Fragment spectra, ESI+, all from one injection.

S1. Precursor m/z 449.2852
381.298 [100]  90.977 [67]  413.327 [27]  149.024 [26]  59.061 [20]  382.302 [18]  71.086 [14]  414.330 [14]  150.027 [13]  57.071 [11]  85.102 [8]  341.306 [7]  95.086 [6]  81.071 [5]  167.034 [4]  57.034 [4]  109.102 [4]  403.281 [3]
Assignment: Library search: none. No confident formula. Fragments with one fitting formula: 95.086 C7H11+, 85.102 C6H13+, 81.071 C6H9+, 71.086 C5H11+, 59.061 C2H7N2+, 57.071 C4H9+. Retention 6.7 min.

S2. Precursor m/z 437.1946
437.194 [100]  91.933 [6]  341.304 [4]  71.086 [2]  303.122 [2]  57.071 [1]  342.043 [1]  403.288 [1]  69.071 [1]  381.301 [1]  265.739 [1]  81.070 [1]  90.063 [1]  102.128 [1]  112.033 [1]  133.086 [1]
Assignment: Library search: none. No confident formula. Fragments with one fitting formula: 102.128 C6H16N+, 81.070 C6H9+, 71.086 C5H11+, 69.071 C5H9+, 57.071 C4H9+. Retention 6.7 min.

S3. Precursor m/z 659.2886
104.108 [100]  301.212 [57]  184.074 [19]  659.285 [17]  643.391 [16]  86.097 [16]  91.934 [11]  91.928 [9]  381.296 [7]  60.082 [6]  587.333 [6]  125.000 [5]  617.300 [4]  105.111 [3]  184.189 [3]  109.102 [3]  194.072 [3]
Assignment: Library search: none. No confident formula. Fragments with one fitting formula: 104.108 C5H14NO+, 86.097 C5H12N+, 60.082 C3H10N+. Possible markers: 104.108 (choline). Retention 6.7 min.

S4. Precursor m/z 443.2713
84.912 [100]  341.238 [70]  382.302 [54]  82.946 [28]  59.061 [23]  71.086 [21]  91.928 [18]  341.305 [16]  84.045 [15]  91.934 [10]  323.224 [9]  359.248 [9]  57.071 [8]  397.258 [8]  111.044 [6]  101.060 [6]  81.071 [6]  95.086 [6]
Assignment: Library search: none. No confident formula. Fragments with one fitting formula: 95.086 C7H11+, 84.045 C4H6NO+, 81.071 C6H9+, 71.086 C5H11+, 59.061 C2H7N2+, 57.071 C4H9+. Retention 6.7 min.

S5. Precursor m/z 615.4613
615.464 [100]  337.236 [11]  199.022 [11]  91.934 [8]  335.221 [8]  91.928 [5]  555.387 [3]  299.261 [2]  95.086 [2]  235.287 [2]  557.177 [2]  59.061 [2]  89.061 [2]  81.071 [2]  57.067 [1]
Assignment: Best ion formula, uncertain: C36H64NaO6+. Estimated probability 0.73. Retention 6.7 min.
Annotated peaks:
  81.071 C6H9+
  95.086 C7H11+
  199.022 C6H8NaO6+
  299.261 C18H35O3+
  337.236 C18H34NaO4+
  615.464 C36H64NaO6+ (precursor)

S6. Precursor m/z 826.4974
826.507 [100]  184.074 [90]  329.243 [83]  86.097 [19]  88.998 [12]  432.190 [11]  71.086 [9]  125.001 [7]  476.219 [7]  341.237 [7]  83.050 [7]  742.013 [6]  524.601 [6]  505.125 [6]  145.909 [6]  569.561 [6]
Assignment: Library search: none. No confident formula. Fragments with one fitting formula: 86.097 C5H12N+, 71.086 C5H11+. Retention 6.7 min.

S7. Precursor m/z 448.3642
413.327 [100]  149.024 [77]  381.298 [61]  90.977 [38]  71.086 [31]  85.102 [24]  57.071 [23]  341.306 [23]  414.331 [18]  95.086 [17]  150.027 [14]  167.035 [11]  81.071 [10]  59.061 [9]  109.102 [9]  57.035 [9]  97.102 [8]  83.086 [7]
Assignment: Best ion formula, uncertain: C24H50NO6+. Retention 6.7 min.

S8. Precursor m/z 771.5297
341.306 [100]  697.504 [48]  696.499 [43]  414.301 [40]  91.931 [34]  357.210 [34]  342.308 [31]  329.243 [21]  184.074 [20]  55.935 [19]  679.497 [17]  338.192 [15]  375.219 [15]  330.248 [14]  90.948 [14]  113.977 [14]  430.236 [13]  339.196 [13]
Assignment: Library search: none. No confident formula. Precursor loses C2H5NO2 to 696.499. Retention 6.7 min.

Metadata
Source: Homo sapiens
Acquired on: Q-Exactive
Preparation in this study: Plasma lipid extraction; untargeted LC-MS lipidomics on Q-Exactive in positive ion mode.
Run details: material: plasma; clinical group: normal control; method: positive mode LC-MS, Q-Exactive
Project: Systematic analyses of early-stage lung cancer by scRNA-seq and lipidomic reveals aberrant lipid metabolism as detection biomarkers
